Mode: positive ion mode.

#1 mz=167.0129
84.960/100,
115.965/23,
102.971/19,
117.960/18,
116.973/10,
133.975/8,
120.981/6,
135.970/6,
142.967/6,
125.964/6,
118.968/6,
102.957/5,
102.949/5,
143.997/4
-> Likely inorganic or metal-containing ion. Retention time: 10.3 min.

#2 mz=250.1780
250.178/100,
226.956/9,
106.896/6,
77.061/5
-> The ion is C13H25NNaO2+. Another ion of the same compound would help confirm this. Retention time: 10.3 min.

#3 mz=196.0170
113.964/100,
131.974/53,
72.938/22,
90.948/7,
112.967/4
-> Likely inorganic or metal-containing ion. Retention time: 10.3 min.

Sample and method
Instrument: Q Exactive
Method: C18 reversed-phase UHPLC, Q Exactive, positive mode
Run type: blank
Project: Lab Serum Samples - No Phree Kit 020520
Tags: mouse, serum
